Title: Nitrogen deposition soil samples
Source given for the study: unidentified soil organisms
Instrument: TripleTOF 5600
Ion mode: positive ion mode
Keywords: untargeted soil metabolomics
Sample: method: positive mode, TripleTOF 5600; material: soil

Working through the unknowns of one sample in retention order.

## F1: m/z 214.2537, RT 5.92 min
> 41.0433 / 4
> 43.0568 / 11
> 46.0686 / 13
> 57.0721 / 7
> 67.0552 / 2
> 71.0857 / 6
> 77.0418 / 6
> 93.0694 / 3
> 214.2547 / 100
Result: Fragments with one fitting formula: 71.0857 C5H11+.

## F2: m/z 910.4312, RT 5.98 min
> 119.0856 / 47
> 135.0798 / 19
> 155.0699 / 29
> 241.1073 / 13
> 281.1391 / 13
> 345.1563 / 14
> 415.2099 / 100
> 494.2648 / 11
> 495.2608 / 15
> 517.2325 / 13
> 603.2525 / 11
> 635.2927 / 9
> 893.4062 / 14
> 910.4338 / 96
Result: Precursor loses NH3 to 893.4062. Fragments with one fitting formula: 119.0856 C9H11+.

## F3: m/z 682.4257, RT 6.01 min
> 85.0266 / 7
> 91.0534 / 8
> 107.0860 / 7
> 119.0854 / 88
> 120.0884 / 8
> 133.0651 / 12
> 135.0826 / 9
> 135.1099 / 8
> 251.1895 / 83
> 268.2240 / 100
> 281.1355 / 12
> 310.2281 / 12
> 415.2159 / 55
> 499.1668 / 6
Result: Fragments with one fitting formula: 119.0854 C9H11+, 107.0860 C8H11+.

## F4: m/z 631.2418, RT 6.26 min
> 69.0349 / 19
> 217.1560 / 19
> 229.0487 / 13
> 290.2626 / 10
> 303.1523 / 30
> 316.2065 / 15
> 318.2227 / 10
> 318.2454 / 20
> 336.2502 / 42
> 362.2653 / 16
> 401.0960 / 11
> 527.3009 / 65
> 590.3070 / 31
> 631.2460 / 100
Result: No confident match or formula.

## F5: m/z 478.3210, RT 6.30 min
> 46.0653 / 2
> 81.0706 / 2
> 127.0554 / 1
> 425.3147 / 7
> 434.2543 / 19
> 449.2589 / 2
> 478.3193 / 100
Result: Formula candidates: C24H48NO6S+ (89% of fragment height). Fragments with one fitting formula: 127.0554 C10H7+, 81.0706 C6H9+, 46.0653 C2H8N+.

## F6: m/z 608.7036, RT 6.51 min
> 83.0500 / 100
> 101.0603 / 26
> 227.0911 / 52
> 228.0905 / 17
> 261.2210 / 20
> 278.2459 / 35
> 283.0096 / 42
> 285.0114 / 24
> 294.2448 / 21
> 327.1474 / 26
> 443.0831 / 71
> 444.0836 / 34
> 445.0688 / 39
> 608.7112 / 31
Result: Fragments with one fitting formula: 101.0603 C5H9O2+, 83.0500 C5H7O+.

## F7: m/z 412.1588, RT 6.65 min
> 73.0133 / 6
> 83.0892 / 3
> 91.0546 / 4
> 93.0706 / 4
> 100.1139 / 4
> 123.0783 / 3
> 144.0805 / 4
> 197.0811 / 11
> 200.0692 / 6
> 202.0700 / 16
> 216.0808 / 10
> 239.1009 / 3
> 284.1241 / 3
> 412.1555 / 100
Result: Formula candidates: C17H27NNaO9+ (82% of fragment height). Fragments with one fitting formula: 144.0805 C10H10N+, 93.0706 C7H9+, 91.0546 C7H7+.

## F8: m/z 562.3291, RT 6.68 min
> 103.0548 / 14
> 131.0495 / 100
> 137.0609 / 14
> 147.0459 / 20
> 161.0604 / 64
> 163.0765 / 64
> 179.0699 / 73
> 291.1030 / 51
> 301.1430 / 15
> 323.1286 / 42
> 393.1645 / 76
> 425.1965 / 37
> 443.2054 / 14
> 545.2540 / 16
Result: Fragments with one fitting formula: 137.0609 C8H9O2+, 103.0548 C8H7+.

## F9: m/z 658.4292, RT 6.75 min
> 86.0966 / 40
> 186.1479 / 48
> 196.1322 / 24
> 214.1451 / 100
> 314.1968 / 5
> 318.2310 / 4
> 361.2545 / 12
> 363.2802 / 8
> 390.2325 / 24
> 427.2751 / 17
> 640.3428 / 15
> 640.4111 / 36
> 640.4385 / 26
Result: Ion formula probably C33H60N3O10+. Estimated probability 0.85.
Annotated peaks: 86.0966 = C5H12N+ | 186.1479 = C10H20NO2+ | 196.1322 = C11H18NO2+ | 214.1451 = C11H20NO3+ | 314.1968 = C16H28NO5+ | 361.2545 = C26H33O+
Ranked candidates for C33H59N3O10 [M+H]+: CNC(C(=O)OC(C(=O)N(C)C(C(=O)OC(C(=O)N(C)C(C(=O)OC(C(=O)O)C(C)C)C(C)C)C(C)C)C(C)C)C(C)C)C(C)C: 16% | none of these: 84%

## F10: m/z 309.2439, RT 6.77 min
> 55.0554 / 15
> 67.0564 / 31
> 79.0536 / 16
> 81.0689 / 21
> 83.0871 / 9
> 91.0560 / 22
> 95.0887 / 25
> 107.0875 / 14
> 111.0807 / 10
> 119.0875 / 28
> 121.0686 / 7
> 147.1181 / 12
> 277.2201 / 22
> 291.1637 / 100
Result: Ion formula probably C19H33O3+. Much of the strong signal is not assigned to this ion.

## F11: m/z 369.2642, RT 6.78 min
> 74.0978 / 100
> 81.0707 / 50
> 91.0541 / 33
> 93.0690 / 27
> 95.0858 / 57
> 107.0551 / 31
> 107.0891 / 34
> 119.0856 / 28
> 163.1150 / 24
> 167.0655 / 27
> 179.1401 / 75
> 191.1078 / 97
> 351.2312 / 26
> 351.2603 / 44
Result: Ion formula probably C21H37O5+. Much of the strong signal is not assigned to this ion.

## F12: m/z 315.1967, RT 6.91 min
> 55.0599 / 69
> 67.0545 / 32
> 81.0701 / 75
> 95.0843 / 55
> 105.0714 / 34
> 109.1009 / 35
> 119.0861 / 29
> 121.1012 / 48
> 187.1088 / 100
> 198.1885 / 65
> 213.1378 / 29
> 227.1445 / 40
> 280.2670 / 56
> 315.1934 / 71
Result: Ion formula probably C20H27O3+.

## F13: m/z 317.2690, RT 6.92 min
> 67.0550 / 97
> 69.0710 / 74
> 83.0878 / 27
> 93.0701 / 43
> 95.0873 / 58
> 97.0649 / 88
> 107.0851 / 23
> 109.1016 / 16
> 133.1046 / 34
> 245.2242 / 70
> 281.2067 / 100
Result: Ion C18H37O4+, likely [M+H]+ of C18H36O4; structure open. Likely class: Fatty Acyls. Estimated probability 0.82.
Annotated peaks: 67.0550 = C5H7+ | 69.0710 = C5H9+ | 93.0701 = C7H9+ | 97.0649 = C6H9O+ | 107.0851 = C8H11+ | 109.1016 = C8H13+
Ranked candidates for C18H36O4 [M+H]+: 12,18-dihydroxyoctadecanoate, O=C(O)CCCCCCCCCCC(O)CCCCCCO: 20% | 10,18-dihydroxyoctadecanoic acid, O=C(O)CCCCCCCCC(O)CCCCCCCCO: 12% | 9,18-dihydroxyoctadecanoic acid, O=C(O)CCCCCCCC(O)CCCCCCCCCO: 12% | 9,10-Dihydroxystearic acid, CCCCCCCCC(O)C(O)CCCCCCCC(=O)O: 5% | 3,18-dihydroxyoctadecanoate, O=C(O)CC(O)CCCCCCCCCCCCCCCO: 4% | none of these: 47%

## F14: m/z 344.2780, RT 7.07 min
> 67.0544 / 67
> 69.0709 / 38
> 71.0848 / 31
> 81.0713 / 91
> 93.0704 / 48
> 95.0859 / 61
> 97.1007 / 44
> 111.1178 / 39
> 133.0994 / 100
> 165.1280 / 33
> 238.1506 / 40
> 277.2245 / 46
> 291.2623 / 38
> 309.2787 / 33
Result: Ion formula probably C19H38NO4+. Estimated probability 0.86.
Annotated peaks: 67.0544 = C5H7+ | 69.0709 = C5H9+ | 71.0848 = C5H11+ | 93.0704 = C7H9+ | 95.0859 = C7H11+ | 97.1007 = C7H13+ | 111.1178 = C8H15+ | 165.1280 = C11H17O+

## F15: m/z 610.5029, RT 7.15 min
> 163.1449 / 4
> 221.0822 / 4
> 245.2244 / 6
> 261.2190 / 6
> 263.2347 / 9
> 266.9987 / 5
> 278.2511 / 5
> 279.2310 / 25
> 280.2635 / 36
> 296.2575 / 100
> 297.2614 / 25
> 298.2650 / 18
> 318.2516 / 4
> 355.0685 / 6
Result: Ion formula probably C36H68NO6+. Estimated probability 0.78.
Annotated peaks: 245.2244 = C18H29+ | 279.2310 = C18H31O2+ | 280.2635 = C18H34NO+ | 296.2575 = C18H34NO2+

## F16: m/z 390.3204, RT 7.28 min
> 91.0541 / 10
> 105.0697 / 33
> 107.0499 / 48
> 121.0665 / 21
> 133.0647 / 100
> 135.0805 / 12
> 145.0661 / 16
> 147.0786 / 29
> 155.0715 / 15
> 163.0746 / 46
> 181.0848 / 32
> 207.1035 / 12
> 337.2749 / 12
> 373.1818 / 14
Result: Formula candidates: C21H44NO5+ (74% of fragment height). Top candidate: [M+NH4]+ of C21H40O5. Under C21H44NO5+: main product ions: 337.2749 C21H37O3+, 181.0848 C10H13O3+, 163.0746 C10H11O2+, 155.0715 C8H11O3+, 145.0661 C10H9O+, 135.0805 C9H11O+, 133.0647 C9H9O+, 107.0499 C7H7O+, 105.0697 C8H9+, 91.0541 C7H7+.

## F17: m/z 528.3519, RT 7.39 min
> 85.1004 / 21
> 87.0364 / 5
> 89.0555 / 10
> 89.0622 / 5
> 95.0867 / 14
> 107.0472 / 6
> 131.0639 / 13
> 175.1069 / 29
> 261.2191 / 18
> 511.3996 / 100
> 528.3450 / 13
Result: Fragments with one fitting formula: 95.0867 C7H11+, 85.1004 C6H13+.

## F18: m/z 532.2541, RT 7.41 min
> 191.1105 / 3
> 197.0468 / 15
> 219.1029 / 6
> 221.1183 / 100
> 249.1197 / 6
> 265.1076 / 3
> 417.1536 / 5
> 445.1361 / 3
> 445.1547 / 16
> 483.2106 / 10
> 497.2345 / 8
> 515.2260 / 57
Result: Precursor loses NH3 to 515.2260.

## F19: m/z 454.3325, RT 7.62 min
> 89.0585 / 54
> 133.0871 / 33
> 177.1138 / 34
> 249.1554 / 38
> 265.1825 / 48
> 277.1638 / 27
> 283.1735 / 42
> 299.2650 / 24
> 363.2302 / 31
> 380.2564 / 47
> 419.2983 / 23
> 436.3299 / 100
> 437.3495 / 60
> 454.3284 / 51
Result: Fragments with one fitting formula: 89.0585 C4H9O2+.

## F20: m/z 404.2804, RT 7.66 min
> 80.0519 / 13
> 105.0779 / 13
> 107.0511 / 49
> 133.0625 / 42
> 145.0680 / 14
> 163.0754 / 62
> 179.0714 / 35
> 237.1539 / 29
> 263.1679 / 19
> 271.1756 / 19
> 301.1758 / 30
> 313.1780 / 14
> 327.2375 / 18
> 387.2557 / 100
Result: Ion formula probably C24H38NO4+.

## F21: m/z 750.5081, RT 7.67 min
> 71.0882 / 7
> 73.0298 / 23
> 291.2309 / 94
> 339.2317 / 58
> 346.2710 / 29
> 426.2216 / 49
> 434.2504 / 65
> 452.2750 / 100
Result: Ion formula probably C42H73NO8P+.
Annotated peaks: 291.2309 = C19H31O2+ | 452.2750 = C21H43NO7P+

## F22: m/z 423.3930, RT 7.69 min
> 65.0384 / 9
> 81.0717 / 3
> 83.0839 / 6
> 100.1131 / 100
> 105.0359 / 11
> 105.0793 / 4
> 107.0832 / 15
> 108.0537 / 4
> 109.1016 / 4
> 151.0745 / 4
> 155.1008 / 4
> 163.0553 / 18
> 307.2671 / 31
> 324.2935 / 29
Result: Fragments with one fitting formula: 100.1131 C6H14N+, 65.0384 C5H5+.

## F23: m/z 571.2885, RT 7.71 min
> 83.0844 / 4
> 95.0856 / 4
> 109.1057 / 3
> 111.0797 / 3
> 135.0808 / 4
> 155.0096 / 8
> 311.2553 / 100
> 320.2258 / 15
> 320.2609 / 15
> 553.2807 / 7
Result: Not annotated.

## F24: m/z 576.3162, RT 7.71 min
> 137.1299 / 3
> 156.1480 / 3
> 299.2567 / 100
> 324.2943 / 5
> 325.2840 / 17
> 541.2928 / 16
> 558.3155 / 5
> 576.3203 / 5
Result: Ion formula probably C24H51NO12P+. Estimated probability 0.51.
Annotated peaks: 299.2567 = C18H35O3+ | 576.3203 = precursor

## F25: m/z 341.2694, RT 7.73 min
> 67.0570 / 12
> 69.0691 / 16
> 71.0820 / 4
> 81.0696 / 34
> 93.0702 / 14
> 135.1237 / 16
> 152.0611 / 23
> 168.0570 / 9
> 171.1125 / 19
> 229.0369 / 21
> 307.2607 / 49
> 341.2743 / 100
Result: Fragments with one fitting formula: 93.0702 C7H9+, 81.0696 C6H9+, 69.0691 C5H9+.

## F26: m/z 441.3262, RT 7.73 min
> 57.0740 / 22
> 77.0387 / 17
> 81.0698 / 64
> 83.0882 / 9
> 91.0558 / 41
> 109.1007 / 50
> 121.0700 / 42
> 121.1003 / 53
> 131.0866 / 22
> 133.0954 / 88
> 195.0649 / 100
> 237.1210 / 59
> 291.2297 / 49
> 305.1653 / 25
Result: Fragments with one fitting formula: 131.0866 C10H11+, 81.0698 C6H9+, 77.0387 C6H5+.

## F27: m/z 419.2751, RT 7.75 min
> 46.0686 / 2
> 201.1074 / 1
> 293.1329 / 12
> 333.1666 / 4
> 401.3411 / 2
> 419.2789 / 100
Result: Ion formula probably C23H40NaO5+. This ion alone may not settle the call.

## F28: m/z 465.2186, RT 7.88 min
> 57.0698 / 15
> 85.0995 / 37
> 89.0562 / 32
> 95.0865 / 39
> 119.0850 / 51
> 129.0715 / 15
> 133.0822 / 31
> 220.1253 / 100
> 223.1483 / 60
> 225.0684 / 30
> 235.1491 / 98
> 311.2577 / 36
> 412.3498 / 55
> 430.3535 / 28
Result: Fragments with one fitting formula: 95.0865 C7H11+, 57.0698 C4H9+.

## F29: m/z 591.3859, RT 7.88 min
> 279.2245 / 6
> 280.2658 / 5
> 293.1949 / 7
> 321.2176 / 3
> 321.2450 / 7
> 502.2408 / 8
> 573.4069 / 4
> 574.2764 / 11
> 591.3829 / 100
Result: Composition C29H60KO9+; not identified further. This ion alone may not settle the call.
